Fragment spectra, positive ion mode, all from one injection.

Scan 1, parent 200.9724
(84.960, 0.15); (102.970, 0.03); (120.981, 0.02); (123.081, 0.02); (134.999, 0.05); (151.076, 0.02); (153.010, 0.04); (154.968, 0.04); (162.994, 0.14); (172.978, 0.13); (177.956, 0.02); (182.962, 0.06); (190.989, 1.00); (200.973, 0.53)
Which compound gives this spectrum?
Reads as calcium adduct ion (CaC8H3NO3+). Estimated probability 0.93. tR 0.5 min.

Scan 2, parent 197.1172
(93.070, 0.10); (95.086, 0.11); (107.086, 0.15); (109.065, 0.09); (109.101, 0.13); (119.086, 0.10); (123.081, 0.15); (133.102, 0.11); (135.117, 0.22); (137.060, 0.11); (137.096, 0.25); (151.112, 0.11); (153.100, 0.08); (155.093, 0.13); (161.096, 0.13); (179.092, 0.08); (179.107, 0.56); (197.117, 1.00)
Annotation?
Tentatively Loliolide, CC1(C)CC(O)CC2(C)OC(=O)C=C12 or a related isomer (C11H16O3, [M+H]+). Likely class: Benzofurans. Estimated probability 0.70. tR 1.0 min.
Structure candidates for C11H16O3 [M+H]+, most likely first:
Loliolide, CC1(C)CC(O)CC2(C)OC(=O)C=C12, p=39%
something else, p=61%
Fragment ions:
93.070 C7H9+
95.086 C7H11+
107.086 C8H11+ loss of C3H6O3
109.065 C7H9O+ loss of C4H8O2
109.101 C8H13+ loss of C3H4O3
119.086 C9H11+ loss of C2H6O3
133.102 C10H13+ loss of CH2O2 + H2O
135.117 C10H15+ loss of CH2O3
137.060 C8H9O2+ loss of C3H8O
137.096 C9H13O+ loss of C2H4O2
151.112 C10H15O+ loss of CH2O2
161.096 C11H13O+ loss of 2 H2O
179.107 C11H15O2+ loss of H2O
197.117 C11H17O3+ (precursor)

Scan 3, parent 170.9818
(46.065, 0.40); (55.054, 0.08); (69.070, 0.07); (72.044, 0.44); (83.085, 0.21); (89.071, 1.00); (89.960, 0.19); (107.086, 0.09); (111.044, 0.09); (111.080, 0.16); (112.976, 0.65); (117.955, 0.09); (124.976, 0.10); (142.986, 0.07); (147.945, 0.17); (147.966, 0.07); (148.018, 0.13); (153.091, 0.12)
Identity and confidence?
Precursor loses CH2O2 to 124.976. tR 0.7 min.

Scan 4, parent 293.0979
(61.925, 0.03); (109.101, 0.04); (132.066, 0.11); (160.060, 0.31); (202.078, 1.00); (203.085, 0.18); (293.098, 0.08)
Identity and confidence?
Ion formula probably C10H17N2O8+. tR 0.6 min.

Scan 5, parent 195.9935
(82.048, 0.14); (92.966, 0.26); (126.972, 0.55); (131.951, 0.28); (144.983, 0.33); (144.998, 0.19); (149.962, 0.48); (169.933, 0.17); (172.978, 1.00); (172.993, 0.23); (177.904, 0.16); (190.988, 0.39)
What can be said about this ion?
Reads as inorganic or metal-containing ion. Estimated probability 0.80. tR 0.9 min.

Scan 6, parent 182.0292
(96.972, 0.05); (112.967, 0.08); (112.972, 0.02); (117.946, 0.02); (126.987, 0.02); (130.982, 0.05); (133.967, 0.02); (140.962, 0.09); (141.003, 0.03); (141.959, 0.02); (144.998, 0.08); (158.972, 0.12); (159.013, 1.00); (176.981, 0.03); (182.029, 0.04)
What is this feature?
Reads as inorganic or metal-containing ion. Estimated probability 0.80. tR 0.7 min.

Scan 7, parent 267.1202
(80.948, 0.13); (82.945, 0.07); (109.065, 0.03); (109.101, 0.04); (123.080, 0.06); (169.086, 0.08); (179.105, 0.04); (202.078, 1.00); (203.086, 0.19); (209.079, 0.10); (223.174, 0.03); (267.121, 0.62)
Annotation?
Ion formula probably C12H20NaO5+. Some main peaks are unassigned, so the spectrum may be mixed. tR 0.5 min.

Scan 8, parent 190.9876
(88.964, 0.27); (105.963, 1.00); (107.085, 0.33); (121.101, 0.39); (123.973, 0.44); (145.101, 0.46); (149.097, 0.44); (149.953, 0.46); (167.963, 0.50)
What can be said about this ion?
Reads as inorganic or metal-containing ion. Estimated probability 0.80. tR 0.7 min.

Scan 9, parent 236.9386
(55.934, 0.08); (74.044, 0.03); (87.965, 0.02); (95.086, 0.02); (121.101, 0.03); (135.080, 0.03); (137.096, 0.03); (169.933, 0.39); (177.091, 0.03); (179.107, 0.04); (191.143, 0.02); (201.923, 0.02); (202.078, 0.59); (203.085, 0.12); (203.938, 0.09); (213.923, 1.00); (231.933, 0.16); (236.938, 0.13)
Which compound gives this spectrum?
Reads as inorganic or metal-containing ion. Estimated probability 0.80. tR 1.0 min.

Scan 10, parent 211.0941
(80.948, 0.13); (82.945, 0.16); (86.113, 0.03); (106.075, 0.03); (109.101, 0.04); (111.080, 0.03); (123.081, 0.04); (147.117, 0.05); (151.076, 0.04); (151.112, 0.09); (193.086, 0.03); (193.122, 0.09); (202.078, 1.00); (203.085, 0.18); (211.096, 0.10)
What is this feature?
Ion formula probably C9H16NaO4+. This ion alone may not settle the call. Some main peaks are unassigned, so the spectrum may be mixed. tR 0.5 min.

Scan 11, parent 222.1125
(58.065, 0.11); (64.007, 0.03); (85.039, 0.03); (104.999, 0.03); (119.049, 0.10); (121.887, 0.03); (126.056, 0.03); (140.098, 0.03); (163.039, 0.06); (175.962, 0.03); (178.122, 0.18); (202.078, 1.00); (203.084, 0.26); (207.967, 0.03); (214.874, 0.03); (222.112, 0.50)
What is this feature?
Ion formula probably C12H16NO3+. This spectrum alone may not be enough to confirm it. Some main peaks are unassigned, so the spectrum may be mixed. tR 0.2 min.

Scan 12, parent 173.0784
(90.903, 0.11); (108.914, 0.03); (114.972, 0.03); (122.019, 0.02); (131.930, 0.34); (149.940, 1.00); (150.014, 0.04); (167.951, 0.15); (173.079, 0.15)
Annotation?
Ion formula probably C6H14NaO4+. Some main peaks are unassigned, so the spectrum may be mixed. tR 0.5 min.

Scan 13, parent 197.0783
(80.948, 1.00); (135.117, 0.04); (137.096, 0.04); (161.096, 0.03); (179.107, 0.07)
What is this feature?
Ion formula probably C8H14NaO4+. This ion alone may not settle the call. Some main peaks are unassigned, so the spectrum may be mixed. tR 0.5 min.

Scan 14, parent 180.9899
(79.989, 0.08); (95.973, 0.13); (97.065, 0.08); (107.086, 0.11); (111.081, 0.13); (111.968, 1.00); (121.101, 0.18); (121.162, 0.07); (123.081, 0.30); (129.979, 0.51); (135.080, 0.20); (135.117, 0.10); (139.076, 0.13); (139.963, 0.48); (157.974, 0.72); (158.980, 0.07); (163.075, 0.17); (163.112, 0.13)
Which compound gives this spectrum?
Not annotated. tR 0.8 min.

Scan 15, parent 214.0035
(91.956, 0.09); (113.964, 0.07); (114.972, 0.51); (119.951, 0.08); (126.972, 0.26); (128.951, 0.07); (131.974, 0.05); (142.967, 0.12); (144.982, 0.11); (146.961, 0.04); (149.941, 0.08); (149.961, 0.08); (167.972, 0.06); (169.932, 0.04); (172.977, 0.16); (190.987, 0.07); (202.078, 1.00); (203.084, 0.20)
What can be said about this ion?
Reads as inorganic or metal-containing ion. Estimated probability 0.80. tR 0.7 min.

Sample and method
Mass spectrometer: Orbitrap Exploris 480
Method: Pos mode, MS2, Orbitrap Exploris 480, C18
Run type: blank
Project: DOM Interlab Ring Trial LCMS - Lab 26
Tags: LCMS, DOM, Algal, Interlab
